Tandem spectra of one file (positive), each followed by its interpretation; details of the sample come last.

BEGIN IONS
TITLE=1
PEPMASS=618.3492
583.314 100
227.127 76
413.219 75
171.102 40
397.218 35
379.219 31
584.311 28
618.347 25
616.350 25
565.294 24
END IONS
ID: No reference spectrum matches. No confident formula. Fragments with one fitting formula: 171.102 C9H15O3+. RT 5.2 min.

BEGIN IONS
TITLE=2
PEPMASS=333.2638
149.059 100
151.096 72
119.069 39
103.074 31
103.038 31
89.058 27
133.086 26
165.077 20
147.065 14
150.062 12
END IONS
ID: Assigned ions: 151.096 C6H15O4+, 147.065 C6H11O4+, 119.069 C5H11O3+, 103.038 C4H7O3+. C18H37O5+; most likely C18H36O5 as [M+H]+. No structure assigned. RT 6.8 min.

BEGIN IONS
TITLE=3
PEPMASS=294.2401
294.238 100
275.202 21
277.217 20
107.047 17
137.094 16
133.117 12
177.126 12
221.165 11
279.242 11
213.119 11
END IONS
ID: Tentative composition C16H33NNaO2+. Another ion of the same compound would help confirm this. RT 5.0 min.

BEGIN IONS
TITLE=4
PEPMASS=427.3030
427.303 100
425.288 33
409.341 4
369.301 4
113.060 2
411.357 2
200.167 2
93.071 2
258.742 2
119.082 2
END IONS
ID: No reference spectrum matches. No confident formula. Fragments with one fitting formula: 113.060 C6H9O2+. RT 7.5 min.

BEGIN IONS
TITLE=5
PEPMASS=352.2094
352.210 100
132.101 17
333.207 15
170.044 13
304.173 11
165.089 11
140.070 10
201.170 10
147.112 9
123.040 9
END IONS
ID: Ion formula C17H31NNaO5+; adduct and structure open. Another ion of the same compound would help confirm this. RT 5.4 min.

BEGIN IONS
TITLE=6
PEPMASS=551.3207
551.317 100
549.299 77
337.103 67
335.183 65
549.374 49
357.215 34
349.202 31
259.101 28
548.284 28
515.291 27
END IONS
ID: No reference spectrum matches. No confident formula. RT 4.7 min.

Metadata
Organism or sample type: Homo sapiens
Mass spectrometer: maXis
Preparation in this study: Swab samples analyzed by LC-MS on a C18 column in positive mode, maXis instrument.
Sample: method: C18 column, positive mode, maXis; material: skin swab, chest
Data set: Surferbiome London
Tags: surferbiome, american gut
